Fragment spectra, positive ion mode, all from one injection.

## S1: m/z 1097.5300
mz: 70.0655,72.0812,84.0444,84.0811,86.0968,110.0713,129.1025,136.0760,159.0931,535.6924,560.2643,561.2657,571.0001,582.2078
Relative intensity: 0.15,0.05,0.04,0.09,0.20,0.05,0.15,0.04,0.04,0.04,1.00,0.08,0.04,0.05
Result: Fragments with one fitting formula: 129.1025 C6H13N2O+, 110.0713 C5H8N3+, 86.0968 C5H12N+, 84.0811 C5H10N+, 72.0812 C4H10N+, 70.0655 C4H8N+. Often a marker: 86.0968 (leucine or isoleucine immonium); isomers are possible. No formula scored well. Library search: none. tR 346 s.

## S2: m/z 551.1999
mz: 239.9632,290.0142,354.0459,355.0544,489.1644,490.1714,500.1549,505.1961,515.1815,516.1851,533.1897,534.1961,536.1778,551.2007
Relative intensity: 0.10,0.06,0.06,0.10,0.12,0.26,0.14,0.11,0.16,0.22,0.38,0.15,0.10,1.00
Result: Losses from the precursor: H2O to 533.1897, CH2O2 to 505.1961. Candidate ion formulas, none certain: C25H35N4O6S2+ 0.24; C24H31N4O11+ 0.17. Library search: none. tR 346 s.

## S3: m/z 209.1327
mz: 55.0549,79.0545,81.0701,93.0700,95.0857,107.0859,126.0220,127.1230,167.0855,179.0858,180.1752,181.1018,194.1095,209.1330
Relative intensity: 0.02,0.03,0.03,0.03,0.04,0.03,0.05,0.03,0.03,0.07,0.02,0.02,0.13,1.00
ann: C4H7+,C6H7+,C6H9+,C7H9+,C7H11+,C8H11+,-,-,C13H11+ (loss of C3H6),C14H11+ (loss of C2H6),-,C14H13+ (loss of C2H4),C15H14+•,precursor
Result: Ion formula probably C16H17+. tR 348 s.

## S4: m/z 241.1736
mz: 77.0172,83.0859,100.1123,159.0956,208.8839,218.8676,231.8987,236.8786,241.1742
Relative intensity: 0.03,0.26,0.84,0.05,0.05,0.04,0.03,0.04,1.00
ann: -,C6H11+,C6H14N+,C7H15N2S+ (loss of C6H10),-,-,-,-,precursor
Result: [M+H]+ of C13H24N2S; probably N,N'-Dicyclohexylthiourea, S=C(NC1CCCCC1)NC1CCCCC1 or a near isomer. Likely class: Thioureas. tR 354 s.
Possible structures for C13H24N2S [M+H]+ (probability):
N,N'-Dicyclohexylthiourea, S=C(NC1CCCCC1)NC1CCCCC1 (0.40)
something else (0.60)

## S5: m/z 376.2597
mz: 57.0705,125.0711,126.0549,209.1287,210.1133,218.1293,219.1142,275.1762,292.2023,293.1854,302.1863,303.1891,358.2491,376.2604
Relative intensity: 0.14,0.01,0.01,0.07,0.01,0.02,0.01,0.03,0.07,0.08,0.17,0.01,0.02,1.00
ann: C4H9+ from *C(C)(C)C,-,C6H8NO2+,C11H17N2O2+,-,C12H16N3O+,-,C16H23N2O2+ from *c1cc(NC(=O)C(C)(C)C)cc(NC(=O)C(C)(C)C)c1,C16H26N3O2+ from *Nc1cc(NC(=O)C(C)(C)C)cc(NC(=O)C(C)(C)C)c1,-,C17H24N3O2+ (loss of C4H10O),-,C21H32N3O2+ (loss of H2O),precursor
Result: [M+H]+ of C21H33N3O3, probably CC(C)(C)C(=O)Nc1cc(NC(=O)C(C)(C)C)cc(NC(=O)C(C)(C)C)c1. tR 363 s.
Possible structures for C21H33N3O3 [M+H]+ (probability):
CC(C)(C)C(=O)Nc1cc(NC(=O)C(C)(C)C)cc(NC(=O)C(C)(C)C)c1 (0.75)
something else (0.25)

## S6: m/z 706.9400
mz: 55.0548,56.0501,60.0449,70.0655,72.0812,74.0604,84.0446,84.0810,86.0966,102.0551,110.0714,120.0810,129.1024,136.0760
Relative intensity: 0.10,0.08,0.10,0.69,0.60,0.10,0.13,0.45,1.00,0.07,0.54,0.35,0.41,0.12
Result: Fragments with one fitting formula: 136.0760 C8H10NO+, 129.1024 C6H13N2O+, 120.0810 C8H10N+, 110.0714 C5H8N3+, 102.0551 C4H8NO2+, 86.0966 C5H12N+, 84.0810 C5H10N+, 84.0446 C4H6NO+, 74.0604 C3H8NO+, 72.0812 C4H10N+, 70.0655 C4H8N+, 60.0449 C2H6NO+, 56.0501 C3H6N+, 55.0548 C4H7+. Often a marker: 120.0810 (phenylalanine immonium), 110.0714 (histidine immonium), 86.0966 (leucine or isoleucine immonium); isomers are possible. No formula scored well. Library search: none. tR 369 s.

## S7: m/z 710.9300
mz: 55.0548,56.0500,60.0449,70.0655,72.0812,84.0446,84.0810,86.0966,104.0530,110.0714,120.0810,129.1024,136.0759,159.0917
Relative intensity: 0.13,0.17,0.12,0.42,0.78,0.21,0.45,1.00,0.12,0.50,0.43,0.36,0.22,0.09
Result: Fragments with one fitting formula: 159.0917 C10H11N2+, 136.0759 C8H10NO+, 129.1024 C6H13N2O+, 120.0810 C8H10N+, 110.0714 C5H8N3+, 86.0966 C5H12N+, 84.0810 C5H10N+, 84.0446 C4H6NO+, 72.0812 C4H10N+, 70.0655 C4H8N+, 60.0449 C2H6NO+, 56.0500 C3H6N+, 55.0548 C4H7+. Often a marker: 136.0759 (tyrosine immonium), 120.0810 (phenylalanine immonium), 110.0714 (histidine immonium); isomers are possible. No formula scored well. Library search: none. tR 370 s.

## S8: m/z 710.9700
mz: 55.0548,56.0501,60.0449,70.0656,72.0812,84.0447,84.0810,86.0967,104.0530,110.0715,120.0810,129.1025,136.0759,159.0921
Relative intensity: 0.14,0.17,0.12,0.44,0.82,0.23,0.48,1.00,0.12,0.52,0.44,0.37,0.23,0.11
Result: Fragments with one fitting formula: 159.0921 C10H11N2+, 136.0759 C8H10NO+, 129.1025 C6H13N2O+, 120.0810 C8H10N+, 110.0715 C5H8N3+, 86.0967 C5H12N+, 84.0810 C5H10N+, 84.0447 C4H6NO+, 72.0812 C4H10N+, 70.0656 C4H8N+, 60.0449 C2H6NO+, 56.0501 C3H6N+, 55.0548 C4H7+. Often a marker: 136.0759 (tyrosine immonium), 120.0810 (phenylalanine immonium), 110.0715 (histidine immonium); isomers are possible. No formula scored well. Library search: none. tR 373 s.

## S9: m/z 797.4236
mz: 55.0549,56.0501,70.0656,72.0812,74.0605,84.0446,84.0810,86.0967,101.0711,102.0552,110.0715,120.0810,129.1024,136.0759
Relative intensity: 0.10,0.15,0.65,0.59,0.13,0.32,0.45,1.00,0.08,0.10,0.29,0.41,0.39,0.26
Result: Fragments with one fitting formula: 136.0759 C8H10NO+, 129.1024 C6H13N2O+, 120.0810 C8H10N+, 110.0715 C5H8N3+, 102.0552 C4H8NO2+, 101.0711 C4H9N2O+, 86.0967 C5H12N+, 84.0810 C5H10N+, 84.0446 C4H6NO+, 74.0605 C3H8NO+, 72.0812 C4H10N+, 70.0656 C4H8N+, 56.0501 C3H6N+, 55.0549 C4H7+. Often a marker: 136.0759 (tyrosine immonium), 120.0810 (phenylalanine immonium), 110.0715 (histidine immonium); isomers are possible. No formula scored well. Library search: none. tR 373 s.

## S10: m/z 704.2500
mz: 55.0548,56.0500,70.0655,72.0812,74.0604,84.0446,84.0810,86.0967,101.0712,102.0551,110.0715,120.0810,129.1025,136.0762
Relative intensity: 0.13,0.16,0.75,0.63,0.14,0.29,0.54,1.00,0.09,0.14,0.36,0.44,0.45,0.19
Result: Fragments with one fitting formula: 136.0762 C8H10NO+, 129.1025 C6H13N2O+, 120.0810 C8H10N+, 110.0715 C5H8N3+, 102.0551 C4H8NO2+, 101.0712 C4H9N2O+, 86.0967 C5H12N+, 84.0810 C5H10N+, 84.0446 C4H6NO+, 74.0604 C3H8NO+, 72.0812 C4H10N+, 70.0655 C4H8N+, 56.0500 C3H6N+, 55.0548 C4H7+. Often a marker: 136.0762 (tyrosine immonium), 120.0810 (phenylalanine immonium), 110.0715 (histidine immonium); isomers are possible. No formula scored well. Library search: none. tR 374 s.

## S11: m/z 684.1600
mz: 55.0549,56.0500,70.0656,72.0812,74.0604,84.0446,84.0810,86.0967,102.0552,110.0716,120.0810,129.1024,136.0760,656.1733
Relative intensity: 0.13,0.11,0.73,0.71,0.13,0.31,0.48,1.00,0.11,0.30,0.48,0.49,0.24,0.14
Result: Fragments with one fitting formula: 136.0760 C8H10NO+, 129.1024 C6H13N2O+, 120.0810 C8H10N+, 110.0716 C5H8N3+, 102.0552 C4H8NO2+, 86.0967 C5H12N+, 84.0810 C5H10N+, 84.0446 C4H6NO+, 74.0604 C3H8NO+, 72.0812 C4H10N+, 70.0656 C4H8N+, 56.0500 C3H6N+, 55.0549 C4H7+. Often a marker: 136.0760 (tyrosine immonium), 120.0810 (phenylalanine immonium), 110.0716 (histidine immonium); isomers are possible. No formula scored well. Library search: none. tR 377 s.

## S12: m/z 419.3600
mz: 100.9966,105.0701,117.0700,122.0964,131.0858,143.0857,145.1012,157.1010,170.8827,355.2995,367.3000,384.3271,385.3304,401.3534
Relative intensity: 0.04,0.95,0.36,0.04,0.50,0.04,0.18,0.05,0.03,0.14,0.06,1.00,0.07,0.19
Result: Fragments with one fitting formula: 145.1012 C11H13+, 131.0858 C10H11+, 117.0700 C9H9+, 105.0701 C8H9+. No formula scored well. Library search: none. tR 385 s.

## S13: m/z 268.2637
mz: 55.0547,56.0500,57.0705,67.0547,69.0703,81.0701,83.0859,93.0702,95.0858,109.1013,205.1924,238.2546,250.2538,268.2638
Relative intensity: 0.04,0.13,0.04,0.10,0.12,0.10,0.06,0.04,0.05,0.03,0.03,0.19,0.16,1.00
ann: C4H7+,C3H6N+,C4H9+,C5H7+,C5H9+,C6H9+,C6H11+,C7H9+,C7H11+,C8H13+,-,-,C17H32N+ (loss of H2O),precursor
Result: Ion formula C17H34NO+; adduct and structure open. tR 388 s.

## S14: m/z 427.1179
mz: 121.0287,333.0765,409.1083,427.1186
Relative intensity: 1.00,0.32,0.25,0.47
ann: C7H5O2+,C20H13O5+ (loss of C6H6O),C26H17O5+ (loss of H2O),precursor
Result: Ion formula probably C26H19O6+. tR 389 s.

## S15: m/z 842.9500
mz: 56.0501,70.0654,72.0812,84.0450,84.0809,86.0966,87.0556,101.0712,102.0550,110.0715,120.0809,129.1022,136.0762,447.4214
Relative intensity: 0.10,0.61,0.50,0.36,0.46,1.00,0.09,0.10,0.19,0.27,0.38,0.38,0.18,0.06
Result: Fragments with one fitting formula: 136.0762 C8H10NO+, 129.1022 C6H13N2O+, 120.0809 C8H10N+, 110.0715 C5H8N3+, 102.0550 C4H8NO2+, 101.0712 C4H9N2O+, 87.0556 C3H7N2O+, 86.0966 C5H12N+, 84.0809 C5H10N+, 84.0450 C4H6NO+, 72.0812 C4H10N+, 70.0654 C4H8N+, 56.0501 C3H6N+. Often a marker: 136.0762 (tyrosine immonium), 120.0809 (phenylalanine immonium), 110.0715 (histidine immonium); isomers are possible. No formula scored well. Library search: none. tR 390 s.

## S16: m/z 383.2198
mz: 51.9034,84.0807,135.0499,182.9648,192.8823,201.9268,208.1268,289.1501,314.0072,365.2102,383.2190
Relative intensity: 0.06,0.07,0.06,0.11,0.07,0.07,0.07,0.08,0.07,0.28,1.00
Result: Losses from the precursor: H2O to 365.2102. Fragments with one fitting formula: 84.0807 C5H10N+. Often a marker: 84.0807 (lysine or pipecolate immonium); isomers are possible. No formula scored well. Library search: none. tR 392 s.

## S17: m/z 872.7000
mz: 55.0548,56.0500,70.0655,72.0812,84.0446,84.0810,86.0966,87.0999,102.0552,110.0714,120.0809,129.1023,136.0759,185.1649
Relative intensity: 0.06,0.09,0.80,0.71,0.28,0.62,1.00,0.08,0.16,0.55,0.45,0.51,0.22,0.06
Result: Fragments with one fitting formula: 136.0759 C8H10NO+, 129.1023 C6H13N2O+, 120.0809 C8H10N+, 110.0714 C5H8N3+, 102.0552 C4H8NO2+, 86.0966 C5H12N+, 84.0810 C5H10N+, 84.0446 C4H6NO+, 72.0812 C4H10N+, 70.0655 C4H8N+, 56.0500 C3H6N+, 55.0548 C4H7+. Often a marker: 136.0759 (tyrosine immonium), 120.0809 (phenylalanine immonium), 110.0714 (histidine immonium); isomers are possible. No formula scored well. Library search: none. tR 393 s.

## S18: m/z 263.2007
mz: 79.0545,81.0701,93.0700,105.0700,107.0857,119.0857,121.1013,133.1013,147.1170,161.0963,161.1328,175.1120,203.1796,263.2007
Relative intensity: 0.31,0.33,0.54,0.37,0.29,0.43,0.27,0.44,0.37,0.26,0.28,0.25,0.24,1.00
ann: C6H7+,C6H9+,C7H9+,C8H9+,C8H11+,C9H11+,C9H13+,C10H13+,C11H15+,C11H13O+,C12H17+,C12H15O+ (loss of C5H12O),C15H23+ (loss of C2H4O2),precursor
Result: Tentatively the lipid FA 17:3;O (C17H28O3, [M+H-H2O]+). tR 394 s.

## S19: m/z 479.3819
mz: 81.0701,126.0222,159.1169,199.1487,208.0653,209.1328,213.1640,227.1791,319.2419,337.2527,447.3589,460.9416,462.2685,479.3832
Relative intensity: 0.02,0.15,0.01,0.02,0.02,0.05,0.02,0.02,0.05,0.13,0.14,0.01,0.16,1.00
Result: Fragments with one fitting formula: 159.1169 C12H15+, 81.0701 C6H9+. No formula scored well. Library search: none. tR 395 s.

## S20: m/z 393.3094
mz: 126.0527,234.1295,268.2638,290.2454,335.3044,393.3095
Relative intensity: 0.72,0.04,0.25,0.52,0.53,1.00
ann: C4H9NNaO2+,-,C17H34NO+,C17H33NNaO+,C19H40N2NaO+ (loss of C2H2O2),precursor
Result: C21H42N2NaO3+; most likely C21H42N2O3 as [M+Na]+. No structure assigned. tR 396 s.
Possible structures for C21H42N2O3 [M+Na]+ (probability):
Myristamidopropyl betaine, CCCCCCCCCCCCCC(=O)NCCC[N+](C)(C)CC(=O)[O-] (0.37)
something else (0.63)

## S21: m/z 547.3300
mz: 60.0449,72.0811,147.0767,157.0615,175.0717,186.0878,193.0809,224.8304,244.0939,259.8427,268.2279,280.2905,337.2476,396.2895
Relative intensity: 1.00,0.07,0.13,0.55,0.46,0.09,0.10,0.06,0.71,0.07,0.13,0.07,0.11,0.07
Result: Fragments with one fitting formula: 157.0615 C6H9N2O3+, 147.0767 C5H11N2O3+, 72.0811 C4H10N+, 60.0449 C2H6NO+. No formula scored well. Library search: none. tR 396 s.

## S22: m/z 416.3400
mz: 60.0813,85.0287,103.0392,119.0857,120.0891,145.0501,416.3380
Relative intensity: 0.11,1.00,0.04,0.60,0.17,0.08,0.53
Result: Fragments with one fitting formula: 145.0501 C6H9O4+, 119.0857 C9H11+, 85.0287 C4H5O2+, 60.0813 C3H10N+. Often a marker: 85.0287 (the acylcarnitine marker); isomers are possible. No formula scored well. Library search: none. tR 400 s.

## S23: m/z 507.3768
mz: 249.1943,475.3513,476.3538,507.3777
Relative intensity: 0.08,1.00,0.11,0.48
ann: C13H26N2NaO+,C26H48N2NaO4+ (loss of CH4O),-,precursor
Result: Ion formula probably C27H52N2NaO5+. tR 401 s.
Possible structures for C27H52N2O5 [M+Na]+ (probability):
CCCCCCCCCCCCCC=CC(O)C(CO)NC(=O)CCCCCCNC(=O)OC (0.11)
something else (0.89)

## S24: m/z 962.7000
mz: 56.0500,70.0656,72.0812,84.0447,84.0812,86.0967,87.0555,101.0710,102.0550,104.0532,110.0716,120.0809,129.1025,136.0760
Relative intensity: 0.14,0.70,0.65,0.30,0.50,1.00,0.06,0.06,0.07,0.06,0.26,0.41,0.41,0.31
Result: Ion formula probably C48H100NO17+. This spectrum alone may not be enough to confirm it. tR 403 s.

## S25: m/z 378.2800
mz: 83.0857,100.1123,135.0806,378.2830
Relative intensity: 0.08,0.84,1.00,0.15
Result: Candidate ion formulas, none certain: C26H36NO+ 0.78. Top candidate: [M+H]+ of C26H35NO. Under C26H36NO+: peaks explained: 135.0806 C9H11O+, 100.1123 C6H14N+, 83.0857 C6H11+. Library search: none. tR 404 s.

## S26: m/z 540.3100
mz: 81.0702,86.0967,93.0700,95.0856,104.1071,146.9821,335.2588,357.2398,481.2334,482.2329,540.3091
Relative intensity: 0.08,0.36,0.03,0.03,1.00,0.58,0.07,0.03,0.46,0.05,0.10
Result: Fragments with one fitting formula: 104.1071 C5H14NO+, 86.0967 C5H12N+, 81.0702 C6H9+. Often a marker: 104.1071 (choline), 86.0967 (leucine or isoleucine immonium); isomers are possible. No formula scored well. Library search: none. tR 406 s.

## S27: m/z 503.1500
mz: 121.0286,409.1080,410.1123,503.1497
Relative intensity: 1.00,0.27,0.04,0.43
ann: C7H5O2+,C26H17O5+ (loss of C6H6O),-,precursor
Result: C32H23O6+; most likely C32H22O6 as [M+H]+. No structure assigned. Likely class: Benzene and substituted derivatives. tR 407 s.

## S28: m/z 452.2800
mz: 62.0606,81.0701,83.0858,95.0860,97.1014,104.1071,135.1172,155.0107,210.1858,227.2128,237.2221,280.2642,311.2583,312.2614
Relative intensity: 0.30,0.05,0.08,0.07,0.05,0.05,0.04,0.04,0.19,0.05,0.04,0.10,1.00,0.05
ann: C2H8NO+,C6H9+,C6H11+,C7H11+,C7H13+,C5H14NO+,-,C3H8O5P+,C13H24NO+,-,C16H29O+,C18H34NO+,C19H35O3+,-
Result: Tentatively the lipid LPE 16:1 (C21H42NO7P, [M+H]+). tR 412 s.

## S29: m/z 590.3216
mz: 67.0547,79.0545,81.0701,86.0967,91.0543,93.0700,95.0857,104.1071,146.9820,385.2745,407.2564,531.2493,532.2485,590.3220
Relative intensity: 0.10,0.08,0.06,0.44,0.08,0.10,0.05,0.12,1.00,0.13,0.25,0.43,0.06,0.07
ann: C5H7+,C6H7+,C6H9+,C5H12N+,C7H7+,C7H9+,C7H11+,C5H14NO+,C2H5NaO4P+,C25H37O3+,-,C27H41NaO7P+ (loss of C3H9N),-,precursor
Result: Tentatively the lipid LPC 22:6 (C30H50NO7P, [M+Na]+). tR 417 s.

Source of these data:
Organism or sample type: Mus musculus
Instrument: Q Exactive
Material: duodenum
Method: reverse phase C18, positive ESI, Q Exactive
Extract: methanol-water (1:1)
Project: ABX 3D Mouse Plates 1-16
